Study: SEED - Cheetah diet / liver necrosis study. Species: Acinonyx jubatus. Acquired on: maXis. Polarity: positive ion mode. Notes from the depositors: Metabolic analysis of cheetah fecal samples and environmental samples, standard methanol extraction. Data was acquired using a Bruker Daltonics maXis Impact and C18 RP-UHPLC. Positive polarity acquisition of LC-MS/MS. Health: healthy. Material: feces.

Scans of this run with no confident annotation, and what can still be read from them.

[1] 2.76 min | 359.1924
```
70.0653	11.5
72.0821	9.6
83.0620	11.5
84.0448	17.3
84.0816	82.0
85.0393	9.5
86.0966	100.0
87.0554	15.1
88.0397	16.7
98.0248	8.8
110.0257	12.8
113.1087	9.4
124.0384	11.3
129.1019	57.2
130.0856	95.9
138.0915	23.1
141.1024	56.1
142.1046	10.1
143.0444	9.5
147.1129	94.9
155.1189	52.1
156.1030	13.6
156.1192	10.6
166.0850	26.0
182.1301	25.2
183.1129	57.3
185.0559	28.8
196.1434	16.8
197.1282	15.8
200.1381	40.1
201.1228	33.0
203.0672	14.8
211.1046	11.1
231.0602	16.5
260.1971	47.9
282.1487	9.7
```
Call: Low-mass fragments fit 147.1129 C6H15N2O2+, 141.1024 C7H13N2O+, 138.0915 C8H12NO+, 88.0397 C3H6NO2+, 87.0554 C3H7N2O+, 86.0966 C5H12N+, 85.0393 C3H5N2O+, 84.0448 C4H6NO+, 70.0653 C4H8N+. Often a marker: 86.0966 (leucine or isoleucine immonium), 84.0448 (glutamate or glutamine fragment); isomers are possible. Formula: undetermined. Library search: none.

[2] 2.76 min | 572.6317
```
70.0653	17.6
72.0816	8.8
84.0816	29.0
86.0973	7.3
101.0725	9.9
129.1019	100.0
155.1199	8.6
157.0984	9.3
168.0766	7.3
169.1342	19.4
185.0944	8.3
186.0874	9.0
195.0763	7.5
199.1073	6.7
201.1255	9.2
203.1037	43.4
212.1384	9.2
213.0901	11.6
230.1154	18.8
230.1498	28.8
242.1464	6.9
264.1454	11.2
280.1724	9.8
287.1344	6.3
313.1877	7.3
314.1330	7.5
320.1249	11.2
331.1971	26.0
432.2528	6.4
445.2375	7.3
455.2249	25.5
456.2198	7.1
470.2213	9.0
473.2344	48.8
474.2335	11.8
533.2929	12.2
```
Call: Low-mass fragments fit 169.1342 C9H17N2O+, 168.0766 C7H10N3O2+, 70.0653 C4H8N+. Often a marker: 70.0653 (proline immonium); isomers are possible. Formula: undetermined. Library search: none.

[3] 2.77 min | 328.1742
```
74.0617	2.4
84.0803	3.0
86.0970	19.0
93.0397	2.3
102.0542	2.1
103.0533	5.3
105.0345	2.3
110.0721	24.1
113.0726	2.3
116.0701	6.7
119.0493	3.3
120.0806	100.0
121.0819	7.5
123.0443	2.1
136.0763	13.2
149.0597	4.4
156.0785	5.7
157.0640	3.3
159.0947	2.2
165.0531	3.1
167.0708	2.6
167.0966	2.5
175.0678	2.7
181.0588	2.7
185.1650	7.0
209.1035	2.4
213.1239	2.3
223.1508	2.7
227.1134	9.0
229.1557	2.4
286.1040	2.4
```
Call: Low-mass fragments fit 136.0763 C8H10NO+, 120.0806 C8H10N+, 116.0701 C5H10NO2+, 86.0970 C5H12N+. Often a marker: 120.0806 (phenylalanine immonium), 86.0970 (leucine or isoleucine immonium); isomers are possible. Formula: undetermined. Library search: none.

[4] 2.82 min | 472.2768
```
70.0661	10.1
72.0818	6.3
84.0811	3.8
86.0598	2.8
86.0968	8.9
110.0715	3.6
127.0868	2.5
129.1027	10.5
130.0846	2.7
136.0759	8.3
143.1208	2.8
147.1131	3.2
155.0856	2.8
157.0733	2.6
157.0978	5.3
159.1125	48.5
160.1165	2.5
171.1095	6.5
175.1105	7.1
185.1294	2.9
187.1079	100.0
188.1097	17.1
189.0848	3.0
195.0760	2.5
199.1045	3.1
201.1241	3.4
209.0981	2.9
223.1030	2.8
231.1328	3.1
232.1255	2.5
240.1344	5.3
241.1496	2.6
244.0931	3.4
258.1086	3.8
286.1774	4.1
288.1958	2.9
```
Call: Tentative composition C21H38N5O7+. Confidence 0.53.
Peak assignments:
- m/z 70.0661 C4H8N+
- m/z 72.0818 C4H10N+
- m/z 86.0968 C5H12N+
- m/z 129.1027 C6H13N2O+
- m/z 136.0759 C8H10NO+
- m/z 157.0978 C7H13N2O2+
- m/z 159.1125 C7H15N2O2+
- m/z 187.1079 C8H15N2O3+
- m/z 240.1344 C11H18N3O3+

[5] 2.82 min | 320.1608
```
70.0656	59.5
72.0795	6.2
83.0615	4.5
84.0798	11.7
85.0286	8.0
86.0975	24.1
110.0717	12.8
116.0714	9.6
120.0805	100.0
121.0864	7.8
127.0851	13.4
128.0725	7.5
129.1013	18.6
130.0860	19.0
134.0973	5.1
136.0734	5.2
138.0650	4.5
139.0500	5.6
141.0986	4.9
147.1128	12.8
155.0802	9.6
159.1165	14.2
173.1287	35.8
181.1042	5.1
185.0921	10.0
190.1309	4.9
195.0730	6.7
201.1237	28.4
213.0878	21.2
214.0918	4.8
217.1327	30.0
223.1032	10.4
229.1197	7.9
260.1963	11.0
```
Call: Likely Pro-Phe-Gly, O=C(O)CNC(=O)C(Cc1ccccc1)NC(=O)C1CCCN1 or a close isomer (C16H21N3O4, [M+H]+). Likely class: Polypeptides. Confidence 0.72.
Peak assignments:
- m/z 70.0656 C4H8N+
- m/z 84.0798 C5H10N+
- m/z 85.0286 C4H5O2+
- m/z 110.0717 C5H8N3+
- m/z 116.0714 C5H10NO2+
- m/z 120.0805 C8H10N+
- m/z 130.0860 C6H12NO2+ (loss of C10H10N2O2)
- m/z 134.0973 C9H12N+ (loss of C7H10N2O4)
- m/z 139.0500 C6H7N2O2+ (loss of C10H15NO2)
- m/z 147.1128 C6H15N2O2+ (loss of C10H7NO2)
- m/z 159.1165 C12H15+ (loss of C4H7N3O4)
- m/z 173.1287 C8H17N2O2+ (loss of C8H5NO2)
- m/z 185.0921 C8H13N2O3+ (loss of C8H9NO)
- m/z 201.1237 C9H17N2O3+ (loss of C7H5NO)
- m/z 213.0878 C9H13N2O4+ (loss of C7H9N)
- m/z 217.1327 C13H17N2O+ (loss of C3H5NO3)
Chance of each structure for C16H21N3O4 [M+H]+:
- Pro-Phe-Gly, O=C(O)CNC(=O)C(Cc1ccccc1)NC(=O)C1CCCN1 (72%)
- none of these (28%)

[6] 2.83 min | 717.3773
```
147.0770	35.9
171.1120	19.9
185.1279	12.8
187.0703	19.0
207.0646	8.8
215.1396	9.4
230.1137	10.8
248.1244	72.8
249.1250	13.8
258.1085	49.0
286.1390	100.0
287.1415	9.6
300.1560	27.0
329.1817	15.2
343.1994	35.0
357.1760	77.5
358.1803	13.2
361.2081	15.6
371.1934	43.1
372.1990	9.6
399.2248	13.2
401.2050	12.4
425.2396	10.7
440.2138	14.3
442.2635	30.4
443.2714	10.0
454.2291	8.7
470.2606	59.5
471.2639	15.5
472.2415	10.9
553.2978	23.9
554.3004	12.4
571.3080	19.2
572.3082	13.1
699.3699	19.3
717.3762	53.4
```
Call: C30H53N8O12+; most likely C30H52N8O12 as [M+H]+. No structure assigned. A better scan would help confirm this. Confidence 0.72.
Peak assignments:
- m/z 147.0770 C5H11N2O3+
- m/z 185.1279 C9H17N2O2+
- m/z 187.0703 C5H9N5O3+•
- m/z 207.0646 C11H11O4+
- m/z 215.1396 C10H19N2O3+
- m/z 230.1137 C9H16N3O4+
- m/z 248.1244 C9H18N3O5+
- m/z 258.1085 C10H16N3O5+
- m/z 286.1390 C12H20N3O5+
- m/z 343.1994 C16H23N8O+
- m/z 361.2081 C15H29N4O6+
- m/z 399.2248 C18H31N4O6+
- m/z 472.2415 C20H34N5O8+
- m/z 554.3004 C20H42N8O10+•
- m/z 571.3080 C25H43N6O9+ (loss of C5H10N2O3)
- m/z 699.3699 C30H51N8O11+ (loss of H2O)
- m/z 717.3762 C30H53N8O12+ (precursor)

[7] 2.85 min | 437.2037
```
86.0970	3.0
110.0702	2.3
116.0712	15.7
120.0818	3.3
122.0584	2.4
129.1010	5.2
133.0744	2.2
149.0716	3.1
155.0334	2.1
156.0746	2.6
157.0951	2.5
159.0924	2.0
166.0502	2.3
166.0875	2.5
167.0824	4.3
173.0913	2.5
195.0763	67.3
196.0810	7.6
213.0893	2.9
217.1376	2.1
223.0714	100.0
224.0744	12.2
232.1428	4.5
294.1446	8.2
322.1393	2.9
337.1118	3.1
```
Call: Tentative composition C20H29N4O7+. Confidence 0.58.
Peak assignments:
- m/z 116.0712 C5H10NO2+
- m/z 167.0824 C8H11N2O2+
- m/z 195.0763 C9H11N2O3+
- m/z 223.0714 C10H11N2O4+
- m/z 294.1446 C14H20N3O4+ (loss of C6H9NO3)

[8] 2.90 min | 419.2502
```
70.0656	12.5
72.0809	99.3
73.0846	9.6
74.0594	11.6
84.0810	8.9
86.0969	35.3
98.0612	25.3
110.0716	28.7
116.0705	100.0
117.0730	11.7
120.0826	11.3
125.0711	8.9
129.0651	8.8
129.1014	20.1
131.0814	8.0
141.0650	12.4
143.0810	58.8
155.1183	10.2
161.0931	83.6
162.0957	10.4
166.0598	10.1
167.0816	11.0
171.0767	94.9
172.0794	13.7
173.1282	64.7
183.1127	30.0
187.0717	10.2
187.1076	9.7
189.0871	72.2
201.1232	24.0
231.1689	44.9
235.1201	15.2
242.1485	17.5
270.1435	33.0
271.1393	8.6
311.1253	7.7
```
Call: Tentatively CC(C)CC(NC(=O)C(NC(=O)C(NC(=O)C(N)CO)C(C)O)C(C)C)C(=O)O or a related isomer (C18H34N4O7, [M+H]+). Confidence 0.51.
Peak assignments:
- m/z 70.0656 C4H8N+
- m/z 72.0809 C4H10N+
- m/z 74.0594 C3H8NO+
- m/z 84.0810 C5H10N+
- m/z 86.0969 C5H12N+
- m/z 110.0716 C5H8N3+
- m/z 116.0705 C5H10NO2+
- m/z 125.0711 C6H9N2O+
- m/z 129.0651 C5H9N2O2+
- m/z 129.1014 C6H13N2O+
- m/z 131.0814 C5H11N2O2+
- m/z 141.0650 C6H9N2O2+
- m/z 143.0810 C6H11N2O2+
- m/z 155.1183 C8H15N2O+
- m/z 161.0931 C6H13N2O3+
- m/z 167.0816 C8H11N2O2+
- m/z 171.0767 C7H11N2O3+
- m/z 173.1282 C8H17N2O2+
- m/z 183.1127 C9H15N2O2+
- m/z 187.0717 C7H11N2O4+
- m/z 187.1076 C8H15N2O3+
- m/z 189.0871 C7H13N2O4+
- m/z 201.1232 C9H17N2O3+
- m/z 271.1393 C11H19N4O4+ (loss of C7H16O3)
Chance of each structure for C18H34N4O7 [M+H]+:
- CC(C)CC(NC(=O)C(NC(=O)C(NC(=O)C(N)CO)C(C)O)C(C)C)C(=O)O (22%)
- CCC(C)C(NC(=O)C(NC(=O)C(NC(=O)C(N)CO)C(C)O)C(C)C)C(=O)O (in silico) (4%)
- none of these (74%)

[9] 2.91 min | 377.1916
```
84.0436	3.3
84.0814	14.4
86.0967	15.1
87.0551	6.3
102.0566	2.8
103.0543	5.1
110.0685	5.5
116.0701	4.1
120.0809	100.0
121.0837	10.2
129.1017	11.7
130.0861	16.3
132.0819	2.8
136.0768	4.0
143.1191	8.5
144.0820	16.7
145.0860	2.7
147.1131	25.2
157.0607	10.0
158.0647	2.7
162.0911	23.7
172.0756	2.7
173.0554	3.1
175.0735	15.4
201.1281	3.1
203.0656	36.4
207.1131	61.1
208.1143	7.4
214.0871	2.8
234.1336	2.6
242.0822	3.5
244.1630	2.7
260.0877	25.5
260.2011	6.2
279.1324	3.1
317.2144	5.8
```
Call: Tentative composition C16H29N2O8+. This spectrum alone may not be enough to confirm it. Confidence 0.57.
Peak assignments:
- m/z 84.0814 C5H10N+
- m/z 86.0967 C5H12N+
- m/z 87.0551 C3H7N2O+
- m/z 103.0543 C8H7+
- m/z 116.0701 C5H10NO2+
- m/z 120.0809 C8H10N+
- m/z 129.1017 C6H13N2O+
- m/z 130.0861 C6H12NO2+
- m/z 147.1131 C6H15N2O2+
- m/z 157.0607 C6H9N2O3+
- m/z 162.0911 C10H12NO+
- m/z 203.0656 C7H11N2O5+ (loss of C9H18O3)
- m/z 207.1131 C11H15N2O2+ (loss of C5H14O6)

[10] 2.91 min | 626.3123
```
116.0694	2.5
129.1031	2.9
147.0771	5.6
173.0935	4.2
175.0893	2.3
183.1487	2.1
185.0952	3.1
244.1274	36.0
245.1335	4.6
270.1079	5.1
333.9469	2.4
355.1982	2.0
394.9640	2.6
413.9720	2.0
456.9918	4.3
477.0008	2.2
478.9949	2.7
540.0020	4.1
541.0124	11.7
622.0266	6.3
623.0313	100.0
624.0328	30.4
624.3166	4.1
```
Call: Tentative composition C27H44N7O10+. Much of the strong signal is not assigned to this ion.

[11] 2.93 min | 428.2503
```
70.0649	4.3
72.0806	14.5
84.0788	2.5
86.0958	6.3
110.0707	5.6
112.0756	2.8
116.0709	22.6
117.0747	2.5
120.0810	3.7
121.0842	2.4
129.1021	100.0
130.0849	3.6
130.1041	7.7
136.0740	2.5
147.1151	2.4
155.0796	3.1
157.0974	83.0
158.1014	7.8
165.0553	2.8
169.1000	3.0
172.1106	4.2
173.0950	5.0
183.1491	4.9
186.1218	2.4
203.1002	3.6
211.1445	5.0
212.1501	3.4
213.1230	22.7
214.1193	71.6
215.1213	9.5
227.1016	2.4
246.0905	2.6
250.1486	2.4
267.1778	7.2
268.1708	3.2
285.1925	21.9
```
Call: Tentatively CC(C)C(NC(=O)CN)C(=O)NCC(=O)NC(C(=O)N1CCCC1C(=O)O)C(C)C or a related isomer (C19H33N5O6, [M+H]+). Likely class: Polypeptides. Confidence 0.59.
Peak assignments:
- m/z 70.0649 C4H8N+
- m/z 72.0806 C4H10N+
- m/z 86.0958 C5H12N+
- m/z 110.0707 C5H8N3+
- m/z 116.0709 C5H10NO2+
- m/z 129.1021 C6H13N2O+
- m/z 157.0974 C7H13N2O2+
- m/z 183.1491 C10H19N2O+
- m/z 211.1445 C11H19N2O2+
- m/z 213.1230 C10H17N2O3+
- m/z 214.1193 C9H16N3O3+
- m/z 285.1925 C13H25N4O3+ (loss of C6H9NO3)
Chance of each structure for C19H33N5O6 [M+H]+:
- CC(C)C(NC(=O)CN)C(=O)NCC(=O)NC(C(=O)N1CCCC1C(=O)O)C(C)C (59%)
- none of these (41%)

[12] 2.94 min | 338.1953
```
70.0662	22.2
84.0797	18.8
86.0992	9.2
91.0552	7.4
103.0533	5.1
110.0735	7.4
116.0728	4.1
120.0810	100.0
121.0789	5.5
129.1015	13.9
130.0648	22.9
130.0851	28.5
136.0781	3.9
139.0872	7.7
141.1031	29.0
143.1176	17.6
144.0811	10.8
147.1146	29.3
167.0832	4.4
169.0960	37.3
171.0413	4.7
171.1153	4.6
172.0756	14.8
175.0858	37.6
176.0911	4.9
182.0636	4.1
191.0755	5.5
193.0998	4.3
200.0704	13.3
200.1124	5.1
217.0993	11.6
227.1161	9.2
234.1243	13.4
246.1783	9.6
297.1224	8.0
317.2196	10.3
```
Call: Low-mass fragments fit 144.0811 C10H10N+, 139.0872 C7H11N2O+, 130.0648 C9H8N+, 120.0810 C8H10N+. Often a marker: 130.0648 (indole methylene), 120.0810 (phenylalanine immonium); isomers are possible. Formula: undetermined. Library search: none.

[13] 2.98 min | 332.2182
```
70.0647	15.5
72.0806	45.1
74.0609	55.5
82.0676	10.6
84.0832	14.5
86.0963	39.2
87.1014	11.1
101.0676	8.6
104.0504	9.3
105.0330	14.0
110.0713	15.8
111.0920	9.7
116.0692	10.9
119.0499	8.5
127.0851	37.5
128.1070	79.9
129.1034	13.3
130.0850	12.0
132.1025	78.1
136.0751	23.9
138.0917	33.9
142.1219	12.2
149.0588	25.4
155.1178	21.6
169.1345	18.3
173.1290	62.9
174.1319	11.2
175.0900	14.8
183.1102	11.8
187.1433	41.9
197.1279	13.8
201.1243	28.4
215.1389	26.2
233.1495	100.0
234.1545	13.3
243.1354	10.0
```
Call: C15H30N3O5+; most likely C15H29N3O5 as [M+H]+. No structure assigned. Likely class: Polypeptides. Confidence 0.98.
Peak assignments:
- m/z 70.0647 C4H8N+
- m/z 72.0806 C4H10N+
- m/z 74.0609 C3H8NO+
- m/z 86.0963 C5H12N+
- m/z 104.0504 C7H6N+
- m/z 105.0330 C7H5O+
- m/z 110.0713 C5H8N3+
- m/z 111.0920 C6H11N2+
- m/z 119.0499 C8H7O+
- m/z 128.1070 C7H14NO+
- m/z 132.1025 C6H14NO2+
- m/z 136.0751 C8H10NO+ (loss of C7H20N2O4)
- m/z 138.0917 C8H12NO+ (loss of C7H18N2O4)
- m/z 142.1219 C8H16NO+ (loss of C7H14N2O4)
- m/z 155.1178 C8H15N2O+ (loss of C7H15NO4)
- m/z 169.1345 C9H17N2O+ (loss of C6H13NO4)
- m/z 173.1290 C8H17N2O2+ (loss of C7H13NO3)
- m/z 187.1433 C9H19N2O2+ (loss of C6H11NO3)
- m/z 197.1279 C10H17N2O2+ (loss of C5H13NO3)
- m/z 201.1243 C9H17N2O3+ (loss of C6H13NO2)
- m/z 215.1389 C10H19N2O3+ (loss of C5H11NO2)
- m/z 233.1495 C10H21N2O4+ (loss of C5H9NO)
Chance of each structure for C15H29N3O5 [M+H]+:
- Val-Thr-Ile, CCC(C)C(NC(=O)C(NC(=O)C(N)C(C)C)C(C)O)C(=O)O (9%)
- Val-Thr-Leu, CC(C)CC(NC(=O)C(NC(=O)C(N)C(C)C)C(C)O)C(=O)O (4%)
- none of these (87%)

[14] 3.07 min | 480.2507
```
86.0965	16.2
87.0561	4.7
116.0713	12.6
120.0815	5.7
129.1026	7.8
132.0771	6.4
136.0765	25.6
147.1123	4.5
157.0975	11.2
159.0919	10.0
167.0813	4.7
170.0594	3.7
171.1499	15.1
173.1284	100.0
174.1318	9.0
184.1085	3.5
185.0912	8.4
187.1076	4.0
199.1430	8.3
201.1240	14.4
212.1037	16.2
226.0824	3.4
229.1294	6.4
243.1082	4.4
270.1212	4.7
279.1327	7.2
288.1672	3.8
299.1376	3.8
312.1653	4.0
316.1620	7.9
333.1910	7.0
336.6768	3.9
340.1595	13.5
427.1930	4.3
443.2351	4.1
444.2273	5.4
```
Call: Low-mass fragments fit 173.1284 C8H17N2O2+, 171.1499 C9H19N2O+, 159.0919 C10H11N2+, 157.0975 C7H13N2O2+, 129.1026 C6H13N2O+, 120.0815 C8H10N+, 116.0713 C5H10NO2+, 86.0965 C5H12N+. Often a marker: 86.0965 (leucine or isoleucine immonium); isomers are possible. Formula: undetermined. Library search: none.

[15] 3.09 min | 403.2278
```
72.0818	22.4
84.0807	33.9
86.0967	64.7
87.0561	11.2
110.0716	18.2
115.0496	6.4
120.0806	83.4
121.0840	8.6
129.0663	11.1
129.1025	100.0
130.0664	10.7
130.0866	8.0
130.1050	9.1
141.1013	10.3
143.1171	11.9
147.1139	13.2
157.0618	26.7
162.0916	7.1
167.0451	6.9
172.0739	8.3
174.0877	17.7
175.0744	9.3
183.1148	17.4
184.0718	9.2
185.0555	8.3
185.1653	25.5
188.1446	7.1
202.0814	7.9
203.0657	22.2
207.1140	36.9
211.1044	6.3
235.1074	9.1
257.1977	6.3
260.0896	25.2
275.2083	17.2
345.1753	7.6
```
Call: Low-mass fragments fit 174.0877 C6H12N3O3+, 130.0866 C6H12NO2+, 129.1025 C6H13N2O+, 129.0663 C5H9N2O2+, 120.0806 C8H10N+, 110.0716 C5H8N3+, 86.0967 C5H12N+, 84.0807 C5H10N+. Often a marker: 120.0806 (phenylalanine immonium), 110.0716 (histidine immonium), 84.0807 (lysine or pipecolate immonium); isomers are possible. Formula: undetermined. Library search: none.

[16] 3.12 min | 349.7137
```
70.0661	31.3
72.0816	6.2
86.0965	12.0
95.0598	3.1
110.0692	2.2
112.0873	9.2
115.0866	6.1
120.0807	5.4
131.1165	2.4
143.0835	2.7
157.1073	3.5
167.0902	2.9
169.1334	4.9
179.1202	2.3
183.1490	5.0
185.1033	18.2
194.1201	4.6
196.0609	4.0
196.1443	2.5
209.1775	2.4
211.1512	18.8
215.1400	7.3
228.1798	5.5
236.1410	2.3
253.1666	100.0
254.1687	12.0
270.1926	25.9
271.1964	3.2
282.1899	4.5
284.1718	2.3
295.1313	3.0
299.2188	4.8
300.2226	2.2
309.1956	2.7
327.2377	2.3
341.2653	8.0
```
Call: Low-mass fragments fit 120.0807 C8H10N+, 115.0866 C5H11N2O+, 112.0873 C5H10N3+, 86.0965 C5H12N+. Formula: undetermined. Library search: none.
